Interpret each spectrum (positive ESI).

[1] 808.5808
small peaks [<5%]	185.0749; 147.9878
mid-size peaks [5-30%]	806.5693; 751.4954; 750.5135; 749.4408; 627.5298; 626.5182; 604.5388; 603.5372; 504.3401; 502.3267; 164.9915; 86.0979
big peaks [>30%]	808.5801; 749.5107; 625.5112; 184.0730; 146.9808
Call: Best ion formula, uncertain: C44H84NNaO8P+. Another ion of the same compound would help confirm this. Confidence 0.71. Eluted at 457 s.
Fragment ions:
- 146.9808 C2H5NaO4P+
- 164.9915 C2H7NaO5P+
- 504.3401 C24H52NNaO6P+
- 627.5298 C39H72NaO4+
- 749.5107 C41H75NaO8P+
- 808.5801 precursor

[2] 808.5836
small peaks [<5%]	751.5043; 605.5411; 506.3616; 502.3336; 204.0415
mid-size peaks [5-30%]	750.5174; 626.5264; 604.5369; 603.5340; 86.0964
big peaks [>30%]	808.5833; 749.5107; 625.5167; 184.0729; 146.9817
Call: Best ion formula, uncertain: C44H84NNaO8P+. Likely class: Glycerophospholipids. Another ion of the same compound would help confirm this. Confidence 0.90. Eluted at 489 s.
Fragment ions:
- 86.0964 C5H12N+
- 146.9817 C2H5NaO4P+
- 506.3616 C26H53NO6P+
- 749.5107 C41H75NaO8P+
- 750.5174 C41H76NaO8P+•
- 808.5833 precursor

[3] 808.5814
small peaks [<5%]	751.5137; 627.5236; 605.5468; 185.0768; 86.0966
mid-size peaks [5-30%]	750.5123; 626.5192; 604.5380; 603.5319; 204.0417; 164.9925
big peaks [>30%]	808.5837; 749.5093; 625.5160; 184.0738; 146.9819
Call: Best ion formula, uncertain: C44H84NNaO8P+. Likely class: Glycerophospholipids. A better scan would help confirm this. Confidence 0.81. Eluted at 518 s.
Fragment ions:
- 86.0966 C5H12N+
- 146.9819 C2H5NaO4P+
- 164.9925 C2H7NaO5P+
- 749.5093 C41H75NaO8P+
- 750.5123 C41H76NaO8P+•
- 808.5837 precursor

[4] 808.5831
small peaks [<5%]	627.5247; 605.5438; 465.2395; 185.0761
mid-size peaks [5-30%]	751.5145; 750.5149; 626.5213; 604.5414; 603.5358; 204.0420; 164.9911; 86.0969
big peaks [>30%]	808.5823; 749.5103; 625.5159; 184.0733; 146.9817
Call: Best ion formula, uncertain: C44H84NNaO8P+. A better scan would help confirm this. Confidence 0.72. Eluted at 534 s.
Fragment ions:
- 86.0969 C5H12N+
- 146.9817 C2H5NaO4P+
- 465.2395 C23H39NaO6P+
- 603.5358 C39H71O4+
- 749.5103 C41H75NaO8P+
- 808.5823 precursor

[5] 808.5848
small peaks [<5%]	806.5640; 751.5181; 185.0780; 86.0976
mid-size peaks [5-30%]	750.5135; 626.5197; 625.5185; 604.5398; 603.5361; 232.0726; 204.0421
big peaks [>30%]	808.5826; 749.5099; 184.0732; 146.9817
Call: Best ion formula, uncertain: C44H84NNaO8P+. Another ion of the same compound would help confirm this. Confidence 0.59. Eluted at 598 s.
Fragment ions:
- 146.9817 C2H5NaO4P+
- 603.5361 C39H71O4+
- 749.5099 C41H75NaO8P+
- 808.5826 precursor

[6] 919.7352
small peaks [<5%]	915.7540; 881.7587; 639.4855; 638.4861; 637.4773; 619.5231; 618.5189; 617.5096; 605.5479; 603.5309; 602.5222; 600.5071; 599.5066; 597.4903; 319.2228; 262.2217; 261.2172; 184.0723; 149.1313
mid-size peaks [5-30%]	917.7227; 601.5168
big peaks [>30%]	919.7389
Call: Formula: undetermined. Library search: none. Eluted at 601 s.

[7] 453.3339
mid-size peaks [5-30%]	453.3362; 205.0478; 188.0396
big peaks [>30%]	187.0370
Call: Best ion formula, uncertain: C28H46NaO3+. Confidence 0.58. Eluted at 632 s.
Structure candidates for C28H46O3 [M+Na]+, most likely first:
- Cc1c(O)cc2c(c1C=O)OC(C)(CCCC(C)CCCC(C)CCCC(C)C)CC2: 0.11
- Cc1cc(O)c(C=O)c2c1OC(C)(CCCC(C)CCCC(C)CCCC(C)C)CC2: 0.10
- CC(=O)c1c(O)ccc2c1OC(C)(CCCC(C)CCCC(C)CCCC(C)C)CC2: 0.06
- CC(=O)c1cc2c(cc1O)OC(C)(CCCC(C)CCCC(C)CCCC(C)C)CC2: 0.04
- other: 0.69
Fragment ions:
- 187.0370 C9H8NaO3+
- 453.3362 precursor

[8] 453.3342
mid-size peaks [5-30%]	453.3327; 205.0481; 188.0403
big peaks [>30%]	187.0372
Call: Best ion formula, uncertain: C28H46NaO3+. Confidence 0.58. Eluted at 633 s.
Structure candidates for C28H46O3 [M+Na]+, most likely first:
- Cc1c(O)cc2c(c1C=O)OC(C)(CCCC(C)CCCC(C)CCCC(C)C)CC2: 0.11
- Cc1cc(O)c(C=O)c2c1OC(C)(CCCC(C)CCCC(C)CCCC(C)C)CC2: 0.10
- CC(=O)c1c(O)ccc2c1OC(C)(CCCC(C)CCCC(C)CCCC(C)C)CC2: 0.06
- CC(=O)c1cc2c(cc1O)OC(C)(CCCC(C)CCCC(C)CCCC(C)C)CC2: 0.04
- other: 0.69
Fragment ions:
- 187.0372 C9H8NaO3+
- 453.3327 precursor

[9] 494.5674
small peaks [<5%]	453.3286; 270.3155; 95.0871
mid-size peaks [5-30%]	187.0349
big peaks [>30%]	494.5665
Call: Best ion formula, uncertain: C34H72N+. A better scan would help confirm this. Eluted at 654 s.

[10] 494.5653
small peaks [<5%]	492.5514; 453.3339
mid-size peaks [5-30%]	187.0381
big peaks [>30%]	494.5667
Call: Best ion formula, uncertain: C34H72N+. Eluted at 658 s.

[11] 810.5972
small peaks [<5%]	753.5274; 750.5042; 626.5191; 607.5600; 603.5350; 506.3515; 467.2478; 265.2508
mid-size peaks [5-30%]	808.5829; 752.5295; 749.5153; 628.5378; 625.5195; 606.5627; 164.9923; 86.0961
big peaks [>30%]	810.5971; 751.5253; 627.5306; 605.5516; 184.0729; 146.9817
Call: Ion formula C44H86NNaO8P+; adduct and structure open. A better scan would help confirm this. Confidence 0.93. Eluted at 676 s.
Fragment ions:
- 86.0961 C5H12N+
- 146.9817 C2H5NaO4P+
- 164.9923 C2H7NaO5P+
- 265.2508 C16H34NaO+
- 605.5516 C39H73O4+
- 606.5627 C42H72NO+
- 627.5306 C39H72NaO4+
- 628.5378 C35H76NNaO4P+
- 751.5253 C41H77NaO8P+
- 810.5971 precursor

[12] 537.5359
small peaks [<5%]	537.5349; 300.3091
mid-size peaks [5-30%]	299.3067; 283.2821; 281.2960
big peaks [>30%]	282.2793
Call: [M+H]+ of C34H68N2O2; a weak lead is N-[2-(hexadecanoylamino)ethyl]hexadecanamide, CCCCCCCCCCCCCCCC(=O)NCCNC(=O)CCCCCCCCCCCCCCC or something close to it. Likely class: Fatty Acyls. Confidence 0.68. Eluted at 717 s.
Structure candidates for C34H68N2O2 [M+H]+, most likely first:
- N-[2-(hexadecanoylamino)ethyl]hexadecanamide, CCCCCCCCCCCCCCCC(=O)NCCNC(=O)CCCCCCCCCCCCCCC: 0.68
- other: 0.32
Fragment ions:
- 281.2960 C18H37N2+
- 282.2793 C18H36NO+
- 299.3067 C18H39N2O+
- 537.5349 precursor

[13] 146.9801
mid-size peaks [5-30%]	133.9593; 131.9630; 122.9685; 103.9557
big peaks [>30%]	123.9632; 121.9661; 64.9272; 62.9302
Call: Likely inorganic or metal-containing ion. Confidence 0.80. Eluted at 787 s.

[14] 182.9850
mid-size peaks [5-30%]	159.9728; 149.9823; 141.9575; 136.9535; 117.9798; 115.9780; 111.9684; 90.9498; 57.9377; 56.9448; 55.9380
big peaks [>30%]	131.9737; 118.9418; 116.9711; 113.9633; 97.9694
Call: Likely inorganic or metal-containing ion. Confidence 0.80. Eluted at 806 s.

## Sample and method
Acquired on: maXis
Run type: blank
Method: C18 RP-UHPLC positive maXis
Study: GFOP - Food - Plate16 fruit/veg
